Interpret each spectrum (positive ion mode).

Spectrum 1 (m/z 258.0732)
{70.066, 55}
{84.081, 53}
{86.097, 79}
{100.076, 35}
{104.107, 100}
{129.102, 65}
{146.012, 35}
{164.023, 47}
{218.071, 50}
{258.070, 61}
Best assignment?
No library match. Formula: undetermined. Small ions: 104.107 C5H14NO+, 86.097 C5H12N+, 84.081 C5H10N+, 70.066 C4H8N+. Commonly read as 104.107 (choline), 86.097 (leucine or isoleucine immonium), 84.081 (lysine or pipecolate immonium), though other structures fit. Observed at 0.6 min.

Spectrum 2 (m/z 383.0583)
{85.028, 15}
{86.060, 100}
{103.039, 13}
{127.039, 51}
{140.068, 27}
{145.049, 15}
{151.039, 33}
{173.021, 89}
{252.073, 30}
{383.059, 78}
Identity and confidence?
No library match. Formula: undetermined. Small ions: 103.039 C4H7O3+, 86.060 C4H8NO+, 85.028 C4H5O2+. Observed at 0.8 min.

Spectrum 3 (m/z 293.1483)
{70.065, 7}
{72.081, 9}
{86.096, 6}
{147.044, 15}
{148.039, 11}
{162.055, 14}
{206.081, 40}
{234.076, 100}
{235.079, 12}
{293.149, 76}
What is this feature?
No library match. Ranked ion formulas (unconfirmed): C15H21N2O4+ 0.21. Neutral losses: C3H9N to 234.076. Small ions: 86.096 C5H12N+, 72.081 C4H10N+, 70.065 C4H8N+. Observed at 0.8 min.

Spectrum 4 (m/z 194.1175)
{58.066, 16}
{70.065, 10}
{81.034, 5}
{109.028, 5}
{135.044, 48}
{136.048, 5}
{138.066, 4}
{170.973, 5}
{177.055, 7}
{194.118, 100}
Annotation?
Ion C11H16NO2+, likely [M+H]+ of C11H15NO2; structure open. Observed at 0.8 min.
Peak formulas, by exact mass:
- 194.118 precursor
- 135.044 C8H7O2+ (loss of C3H9N)
- 109.028 C6H5O2+ (loss of C5H11N)
- 81.034 C5H5O+ (loss of C6H11NO)
- 70.065 C4H8N+ (loss of C7H8O2)
- 58.066 C3H8N+ (loss of C8H8O2)

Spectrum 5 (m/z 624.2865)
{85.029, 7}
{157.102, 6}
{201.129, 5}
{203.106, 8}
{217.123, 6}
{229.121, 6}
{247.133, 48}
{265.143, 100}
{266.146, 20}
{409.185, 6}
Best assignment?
Ion formula probably C27H46NO15+. Observed at 0.7 min.
Peak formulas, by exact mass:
- 265.143 C15H21O4+
- 247.133 C15H19O3+
- 217.123 C14H17O2+
- 203.106 C13H15O2+
- 157.102 C12H13+
- 85.029 C4H5O2+

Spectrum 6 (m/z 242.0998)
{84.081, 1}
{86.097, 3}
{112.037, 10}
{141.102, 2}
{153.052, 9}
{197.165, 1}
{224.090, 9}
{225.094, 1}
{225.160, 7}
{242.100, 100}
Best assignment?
Likely pantothenic acid, CC(C)(CO)C(O)C(=O)NCCC(=O)O (C9H17NO5, [M+Na]+). Observed at 0.6 min.
Peak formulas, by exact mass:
- 242.100 precursor
- 224.090 C9H15NNaO4+ (loss of H2O)
- 153.052 C6H10NaO3+ (loss of C3H7NO2)
- 112.037 C3H7NNaO2+ (loss of C6H10O3)
- 86.097 C5H12N+ (loss of C4H5NaO5)
- 84.081 C5H10N+ (loss of C4H7NaO5)
Structure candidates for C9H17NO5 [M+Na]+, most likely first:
- 0.80 pantothenic acid, CC(C)(CO)C(O)C(=O)NCCC(=O)O
- 0.20 other

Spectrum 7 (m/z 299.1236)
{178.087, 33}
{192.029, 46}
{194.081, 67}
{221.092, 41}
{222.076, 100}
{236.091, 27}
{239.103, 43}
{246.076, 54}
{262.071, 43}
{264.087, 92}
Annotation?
Ion formula probably C13H19N2O6+. A better scan would help confirm this. Observed at 0.8 min.
Peak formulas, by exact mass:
- 264.087 C13H14NO5+ (loss of H2O + NH3)
- 246.076 C13H12NO4+ (loss of 2 H2O + NH3)
- 239.103 C11H15N2O4+ (loss of C2H4O2)
- 236.091 C12H14NO4+ (loss of CH5NO2)
- 222.076 C11H12NO4+ (loss of C2H7NO2)
- 221.092 C11H13N2O3+ (loss of C2H6O3)
- 194.081 C10H12NO3+ (loss of C3H7NO3)
- 178.087 C10H12NO2+ (loss of C3H7NO4)

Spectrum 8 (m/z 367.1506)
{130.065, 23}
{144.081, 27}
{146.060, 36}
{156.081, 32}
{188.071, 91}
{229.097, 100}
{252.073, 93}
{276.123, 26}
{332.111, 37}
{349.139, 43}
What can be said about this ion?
Tentatively 1-beta-D-Glucopyranosyl-L-tryptophan, NC(Cc1cn(C2OC(CO)C(O)C(O)C2O)c2ccccc12)C(=O)O or a related isomer (C17H22N2O7, [M+H]+). Observed at 0.8 min.
Peak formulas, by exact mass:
- 349.139 C17H21N2O6+ (loss of H2O)
- 276.123 C15H18NO4+ (loss of C2H5NO3)
- 252.073 C11H12N2O5+•
- 229.097 C13H13N2O2+ (loss of C4H10O5)
- 188.071 C11H10NO2+ (loss of C6H13NO5)
- 156.081 C11H10N+
- 146.060 C9H8NO+
- 144.081 C10H10N+
- 130.065 C9H8N+
Structure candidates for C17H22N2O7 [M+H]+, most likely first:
- 0.16 1-beta-D-Glucopyranosyl-L-tryptophan, NC(Cc1cn(C2OC(CO)C(O)C(O)C2O)c2ccccc12)C(=O)O
- 0.11 Tryptophan 2-C-mannoside, NC(Cc1c(C2OC(CO)C(O)C(O)C2O)[nH]c2ccccc12)C(=O)O
- 0.73 other

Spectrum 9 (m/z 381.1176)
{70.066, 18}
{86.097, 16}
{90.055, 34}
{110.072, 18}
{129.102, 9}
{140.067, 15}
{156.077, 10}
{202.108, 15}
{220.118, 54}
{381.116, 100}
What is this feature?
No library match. Ranked ion formulas (unconfirmed): C12H22N4O8P+ 0.10. Small ions: 129.102 C6H13N2O+, 90.055 C3H8NO2+, 86.097 C5H12N+, 70.066 C4H8N+. Commonly read as 86.097 (leucine or isoleucine immonium), 70.066 (proline immonium), though other structures fit. Observed at 0.8 min.

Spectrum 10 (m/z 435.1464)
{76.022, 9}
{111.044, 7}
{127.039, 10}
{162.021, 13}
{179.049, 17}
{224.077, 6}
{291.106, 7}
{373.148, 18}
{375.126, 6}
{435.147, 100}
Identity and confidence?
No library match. Ranked ion formulas (unconfirmed): C14H31N2O9S2+ 0.32. Neutral losses: C2H4O2 to 375.126. Observed at 0.6 min.

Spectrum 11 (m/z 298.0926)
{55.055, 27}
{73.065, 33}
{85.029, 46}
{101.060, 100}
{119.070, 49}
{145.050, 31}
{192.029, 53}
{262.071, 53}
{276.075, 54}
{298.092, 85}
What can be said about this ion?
Ion C13H16NO7+, likely [M+H]+ of C13H15NO7; structure open. A better scan would help confirm this. Observed at 0.6 min.
Peak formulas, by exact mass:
- 298.092 precursor
- 262.071 C13H12NO5+ (loss of 2 H2O)
- 192.029 C9H6NO4+ (loss of C4H10O3)
- 145.050 C6H9O4+ (loss of C7H7NO3)
- 119.070 C5H11O3+ (loss of C8H5NO4)
- 101.060 C5H9O2+ (loss of C8H7NO5)
- 85.029 C4H5O2+
- 73.065 C4H9O+
- 55.055 C4H7+

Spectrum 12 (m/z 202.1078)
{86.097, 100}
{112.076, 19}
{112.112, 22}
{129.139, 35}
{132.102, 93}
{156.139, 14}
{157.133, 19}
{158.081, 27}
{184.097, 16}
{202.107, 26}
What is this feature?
Ion C9H16NO4+, likely [M+H]+ of C9H15NO4; structure open. Observed at 0.6 min.
Peak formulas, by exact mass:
- 202.107 precursor
- 184.097 C9H14NO3+ (loss of H2O)
- 158.081 C7H12NO3+ (loss of C2H4O)
- 132.102 C6H14NO2+ (loss of C3H2O2)
- 112.112 C7H14N+ (loss of C2H2O4)
- 112.076 C6H10NO+ (loss of C3H6O3)
- 86.097 C5H12N+ (loss of C4H4O4)

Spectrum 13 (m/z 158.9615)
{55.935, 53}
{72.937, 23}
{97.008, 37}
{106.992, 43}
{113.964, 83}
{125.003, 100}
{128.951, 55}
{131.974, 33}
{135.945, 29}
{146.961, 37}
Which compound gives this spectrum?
Likely inorganic or metal-containing ion. Observed at 0.7 min.

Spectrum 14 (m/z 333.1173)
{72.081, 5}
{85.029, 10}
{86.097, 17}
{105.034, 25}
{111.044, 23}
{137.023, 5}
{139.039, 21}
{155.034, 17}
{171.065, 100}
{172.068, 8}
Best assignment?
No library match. Formula: undetermined. Neutral losses: C6H10O5 to 171.065. Small ions: 86.097 C5H12N+, 85.029 C4H5O2+. Commonly read as 86.097 (leucine or isoleucine immonium), though other structures fit. Observed at 0.9 min.

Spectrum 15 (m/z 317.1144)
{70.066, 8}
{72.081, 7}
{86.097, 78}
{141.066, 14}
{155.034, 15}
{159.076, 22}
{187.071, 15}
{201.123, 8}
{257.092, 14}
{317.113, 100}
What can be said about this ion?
Ion formula probably C11H22N2NaO5S+. This ion alone may not settle the call. Observed at 0.7 min.
Peak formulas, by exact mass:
- 317.113 precursor
- 257.092 C9H18N2NaO3S+ (loss of C2H4O2)
- 201.123 C9H17N2O3+ (loss of C2H5NaO2S)
- 187.071 C7H11N2O4+ (loss of C4H11NaOS)
- 159.076 C6H11N2O3+ (loss of C5H11NaO2S)
- 155.034 C7H7O4+ (loss of C4H15N2NaOS)
- 141.066 C6H9N2O2+ (loss of C5H13NaO3S)
- 86.097 C5H12N+
- 72.081 C4H10N+
- 70.066 C4H8N+

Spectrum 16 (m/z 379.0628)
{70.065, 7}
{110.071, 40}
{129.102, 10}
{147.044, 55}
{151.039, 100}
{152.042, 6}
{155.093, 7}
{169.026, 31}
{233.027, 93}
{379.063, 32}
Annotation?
Likely Coumaroyl + C6H9O8, O=C(C=Cc1ccc(O)cc1)OC(C(=O)O)C(O)C(O)C(O)C(=O)O (C15H16O10, [M+Na]+). Observed at 0.7 min.
Peak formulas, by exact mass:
- 379.063 precursor
- 233.027 C6H10NaO8+ (loss of C9H6O2)
- 169.026 C9H6NaO2+
- 151.039 C8H7O3+
- 147.044 C9H7O2+ coumaroyl acylium
Structure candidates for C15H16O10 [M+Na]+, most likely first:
- 0.80 Coumaroyl + C6H9O8, O=C(C=Cc1ccc(O)cc1)OC(C(=O)O)C(O)C(O)C(O)C(=O)O
- 0.20 other

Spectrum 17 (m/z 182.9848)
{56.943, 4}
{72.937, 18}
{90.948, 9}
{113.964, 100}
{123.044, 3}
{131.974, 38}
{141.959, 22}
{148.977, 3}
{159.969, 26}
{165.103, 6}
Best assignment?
Likely inorganic or metal-containing ion. Observed at 0.8 min.

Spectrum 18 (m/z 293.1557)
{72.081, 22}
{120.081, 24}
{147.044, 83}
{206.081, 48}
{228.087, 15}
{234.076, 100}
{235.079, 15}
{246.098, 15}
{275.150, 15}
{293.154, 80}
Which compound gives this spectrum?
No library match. Formula: undetermined. Small ions: 72.081 C4H10N+. Observed at 0.9 min.

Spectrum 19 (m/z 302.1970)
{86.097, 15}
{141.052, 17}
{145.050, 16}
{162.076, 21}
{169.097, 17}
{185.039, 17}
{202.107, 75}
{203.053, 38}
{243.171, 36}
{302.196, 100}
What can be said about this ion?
[M+H]+ of C15H27NO5; best candidate, uncertain: CC1(C)CC(OC(=O)CCC(=O)O)CC(C)(C)N1CCO. A better scan would help confirm this. Observed at 0.6 min.
Peak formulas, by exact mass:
- 302.196 precursor
- 202.107 C9H16NO4+ (loss of C6H12O)
- 162.076 C6H12NO4+ (loss of C9H16O)
- 145.050 C6H9O4+ (loss of C9H19NO)
- 86.097 C5H12N+
Structure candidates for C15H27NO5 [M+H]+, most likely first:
- 0.56 CC1(C)CC(OC(=O)CCC(=O)O)CC(C)(C)N1CCO
- 0.44 other

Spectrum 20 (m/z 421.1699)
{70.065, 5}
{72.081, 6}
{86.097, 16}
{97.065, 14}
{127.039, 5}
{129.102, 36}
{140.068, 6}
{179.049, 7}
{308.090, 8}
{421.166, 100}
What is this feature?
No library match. Formula: undetermined. Neutral losses: C12H20O10 to 97.065. Small ions: 86.097 C5H12N+, 72.081 C4H10N+, 70.065 C4H8N+. Commonly read as 86.097 (leucine or isoleucine immonium), though other structures fit. Observed at 0.7 min.

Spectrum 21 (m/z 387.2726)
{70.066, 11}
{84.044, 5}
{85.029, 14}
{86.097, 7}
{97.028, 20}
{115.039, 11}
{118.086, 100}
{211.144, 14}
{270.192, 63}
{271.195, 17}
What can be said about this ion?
Ion C17H35N6O4+, likely [M+H]+ of C17H34N6O4; structure open. Observed at 0.8 min.
Peak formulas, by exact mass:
- 270.192 C12H24N5O2+ (loss of C5H11NO2)
- 211.144 C11H19N2O2+ (loss of C6H16N4O2)
- 118.086 C5H12NO2+
- 115.039 C5H7O3+
- 97.028 C5H5O2+
- 86.097 C5H12N+
- 85.029 C4H5O2+
- 84.044 C4H6NO+
- 70.066 C4H8N+

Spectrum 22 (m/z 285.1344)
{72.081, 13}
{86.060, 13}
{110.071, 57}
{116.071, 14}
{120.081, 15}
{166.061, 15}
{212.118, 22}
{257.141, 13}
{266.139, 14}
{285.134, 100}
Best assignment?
Tentatively CYCLO(-HIS-PHE), O=C1NC(Cc2cnc[nH]2)C(=O)NC1Cc1ccccc1 or a related isomer (C15H16N4O2, [M+H]+). Observed at 0.8 min.
Peak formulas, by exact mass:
- 285.134 precursor
- 257.141 C14H17N4O+ (loss of CO)
- 212.118 C13H14N3+ (loss of C2H3NO2)
- 166.061 C7H8N3O2+ (loss of C8H9N)
- 120.081 C8H10N+ (loss of C7H7N3O2)
- 116.071 C5H10NO2+ (loss of C10H7N3)
- 110.071 C5H8N3+ (loss of C10H9NO2)
- 86.060 C4H8NO+ (loss of C11H9N3O)
- 72.081 C4H10N+
Structure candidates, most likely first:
- 0.54 CYCLO(-HIS-PHE), O=C1NC(Cc2cnc[nH]2)C(=O)NC1Cc1ccccc1 as [M+H]+
- 0.04 Phe-his, NC(Cc1ccccc1)C(=O)NC(Cc1cnc[nH]1)C(=O)O as [M+H-H2O]+
- 0.42 other

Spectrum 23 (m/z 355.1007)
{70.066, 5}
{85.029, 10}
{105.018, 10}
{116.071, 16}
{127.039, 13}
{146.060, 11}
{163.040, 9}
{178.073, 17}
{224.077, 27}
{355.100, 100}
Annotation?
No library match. Ranked ion formulas (unconfirmed): C10H20N4O8P+ 0.14. Small ions: 116.071 C5H10NO2+, 105.018 C3H5O4+, 85.029 C4H5O2+, 70.066 C4H8N+. Commonly read as 70.066 (proline immonium), though other structures fit. Observed at 0.8 min.

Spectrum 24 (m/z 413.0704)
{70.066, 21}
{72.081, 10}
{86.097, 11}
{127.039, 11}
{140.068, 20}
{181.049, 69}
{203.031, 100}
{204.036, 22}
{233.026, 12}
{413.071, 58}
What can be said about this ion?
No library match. Ranked ion formulas (unconfirmed): C11H18N4O11P+ 0.29. Small ions: 86.097 C5H12N+, 72.081 C4H10N+, 70.066 C4H8N+. Commonly read as 70.066 (proline immonium), though other structures fit. Observed at 0.7 min.

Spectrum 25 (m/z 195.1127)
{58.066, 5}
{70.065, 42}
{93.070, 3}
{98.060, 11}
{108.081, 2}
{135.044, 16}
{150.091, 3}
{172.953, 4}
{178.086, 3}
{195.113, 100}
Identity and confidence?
Ion formula C10H15N2O2+; adduct and structure open. A better scan would help confirm this. Observed at 0.8 min.
Peak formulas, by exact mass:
- 195.113 precursor
- 178.086 C10H12NO2+ (loss of NH3)
- 150.091 C9H12NO+ (loss of CH3NO)
- 135.044 C8H7O2+ (loss of C2H8N2)
- 108.081 C7H10N+ (loss of C3H5NO2)
- 98.060 C5H8NO+ (loss of C5H7NO)
- 93.070 C7H9+ (loss of C3H6N2O2)
- 70.065 C4H8N+ (loss of C6H7NO2)
- 58.066 C3H8N+ (loss of C7H7NO2)

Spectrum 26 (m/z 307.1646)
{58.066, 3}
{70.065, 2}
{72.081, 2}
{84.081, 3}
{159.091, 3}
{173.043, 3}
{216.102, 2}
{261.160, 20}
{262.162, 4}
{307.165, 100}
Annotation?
Ion formula C16H23N2O4+; adduct and structure open. A better scan would help confirm this. Observed at 0.7 min.
Peak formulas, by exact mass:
- 307.165 precursor
- 261.160 C15H21N2O2+ (loss of CH2O2)
- 216.102 C13H14NO2+ (loss of C3H9NO2)
- 159.091 C10H11N2+ (loss of C6H12O4)
- 84.081 C5H10N+
- 72.081 C4H10N+
- 70.065 C4H8N+
- 58.066 C3H8N+

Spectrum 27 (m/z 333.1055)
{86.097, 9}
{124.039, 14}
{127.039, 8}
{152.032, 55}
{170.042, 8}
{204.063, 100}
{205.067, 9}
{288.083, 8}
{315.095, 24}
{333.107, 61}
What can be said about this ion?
Tentatively Glutamyltyrosine, NC(CCC(=O)NC(Cc1ccc(O)cc1)C(=O)O)C(=O)O or a related isomer (C14H18N2O6, [M+Na]+). Likely class: Carboxylic acids and derivatives. Observed at 0.6 min.
Peak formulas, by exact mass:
- 333.107 precursor
- 315.095 C14H16N2NaO5+ (loss of H2O)
- 288.083 C13H15NNaO5+ (loss of CH3NO)
- 204.063 C9H11NNaO3+ (loss of C5H7NO3)
- 170.042 C5H9NNaO4+ (loss of C9H9NO2)
- 152.032 C5H7NNaO3+ (loss of C9H11NO3)
- 127.039 C6H7O3+
- 124.039 C6H6NO2+
- 86.097 C5H12N+
Structure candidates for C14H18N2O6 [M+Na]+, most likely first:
- 0.12 Glutamyltyrosine, NC(CCC(=O)NC(Cc1ccc(O)cc1)C(=O)O)C(=O)O
- 0.06 NC(CCC(=O)OC(=O)C(N)Cc1ccc(O)cc1)C(=O)O
- 0.82 other

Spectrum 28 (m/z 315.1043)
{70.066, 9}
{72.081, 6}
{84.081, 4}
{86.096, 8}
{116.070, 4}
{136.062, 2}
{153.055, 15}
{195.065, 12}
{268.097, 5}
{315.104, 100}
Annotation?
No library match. Formula: undetermined. Small ions: 116.070 C5H10NO2+, 86.096 C5H12N+, 84.081 C5H10N+, 72.081 C4H10N+, 70.066 C4H8N+. Commonly read as 86.096 (leucine or isoleucine immonium), 84.081 (lysine or pipecolate immonium), 70.066 (proline immonium), though other structures fit. Observed at 0.7 min.

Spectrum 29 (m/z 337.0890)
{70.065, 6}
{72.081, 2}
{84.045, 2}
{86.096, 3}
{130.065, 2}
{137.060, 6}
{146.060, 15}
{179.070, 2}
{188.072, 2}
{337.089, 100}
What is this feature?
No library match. Formula: undetermined. Small ions: 130.065 C9H8N+, 86.096 C5H12N+, 84.045 C4H6NO+, 72.081 C4H10N+, 70.065 C4H8N+. Commonly read as 130.065 (indole methylene), 86.096 (leucine or isoleucine immonium), 70.065 (proline immonium), though other structures fit. Observed at 0.7 min.

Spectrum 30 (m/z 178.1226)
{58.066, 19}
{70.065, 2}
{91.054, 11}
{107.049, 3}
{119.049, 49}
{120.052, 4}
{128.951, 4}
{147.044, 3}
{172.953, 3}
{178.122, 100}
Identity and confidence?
Tentatively trimethyl(phenacyl)azanium, C[N+](C)(C)CC(=O)c1ccccc1 or a related isomer (C11H16NO, [M]+). Observed at 0.7 min.
Peak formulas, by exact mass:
- 178.122 precursor
- 119.049 C8H7O+ (loss of C3H9N)
- 107.049 C7H7O+ (loss of C4H9N)
- 91.054 C7H7+ (loss of C4H9NO)
- 70.065 C4H8N+ (loss of C7H8O)
- 58.066 C3H8N+ (loss of C8H8O)
Structure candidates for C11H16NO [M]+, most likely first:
- 0.43 trimethyl(phenacyl)azanium, C[N+](C)(C)CC(=O)c1ccccc1
- 0.57 other

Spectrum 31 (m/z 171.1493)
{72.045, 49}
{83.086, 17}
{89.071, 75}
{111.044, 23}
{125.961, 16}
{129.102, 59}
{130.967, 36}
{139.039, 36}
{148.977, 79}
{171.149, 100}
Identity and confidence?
Ion C9H19N2O+, likely [M+H]+ of C9H18N2O; structure open. Observed at 0.7 min.

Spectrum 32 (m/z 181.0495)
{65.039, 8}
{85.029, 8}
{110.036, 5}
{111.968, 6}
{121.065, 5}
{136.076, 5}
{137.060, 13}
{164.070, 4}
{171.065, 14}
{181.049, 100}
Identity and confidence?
Ion formula C9H9O4+; adduct and structure open. Observed at 0.7 min.
Peak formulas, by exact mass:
- 181.049 precursor
- 137.060 C8H9O2+ (loss of CO2)
- 110.036 C6H6O2+•
- 85.029 C4H5O2+ (loss of C5H4O2)
- 65.039 C5H5+ (loss of C4H4O4)

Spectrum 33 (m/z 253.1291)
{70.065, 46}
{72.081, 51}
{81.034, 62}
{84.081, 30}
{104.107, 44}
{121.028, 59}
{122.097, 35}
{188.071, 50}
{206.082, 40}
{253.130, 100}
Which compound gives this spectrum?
Ion formula probably C11H17N4O3+. A better scan would help confirm this. Observed at 0.7 min.
Peak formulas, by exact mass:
- 253.130 precursor
- 122.097 C8H12N+ (loss of C3H5N3O3)
- 121.028 C7H5O2+ (loss of C4H12N4O)
- 104.107 C5H14NO+ (loss of C6H3N3O2)
- 84.081 C5H10N+ (loss of C6H7N3O3)
- 81.034 C5H5O+ (loss of C6H12N4O2)
- 72.081 C4H10N+ (loss of C7H7N3O3)
- 70.065 C4H8N+ (loss of C7H9N3O3)

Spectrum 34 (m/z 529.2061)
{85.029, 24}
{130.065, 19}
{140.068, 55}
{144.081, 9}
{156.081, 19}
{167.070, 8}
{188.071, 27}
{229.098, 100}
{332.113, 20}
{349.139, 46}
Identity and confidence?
Ion C23H33N2O12+, likely [M+H]+ of C23H32N2O12; structure open. Observed at 0.8 min.
Peak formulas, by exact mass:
- 349.139 C17H21N2O6+ (loss of C6H12O6)
- 332.113 C17H18NO6+ (loss of C6H15NO6)
- 229.098 C13H13N2O2+
- 188.071 C11H10NO2+
- 167.070 C9H11O3+
- 156.081 C11H10N+
- 144.081 C10H10N+
- 130.065 C9H8N+
- 85.029 C4H5O2+

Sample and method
Organism: Mus musculus
Mass spectrometer: Q Exactive
Study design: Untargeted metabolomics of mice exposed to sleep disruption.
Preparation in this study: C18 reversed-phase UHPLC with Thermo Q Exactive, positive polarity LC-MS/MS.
Treatment: sleep disruption (group not specified)
Method: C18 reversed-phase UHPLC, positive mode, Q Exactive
Strain: C57BL/6N
Study: ONR MouseStudy
Repository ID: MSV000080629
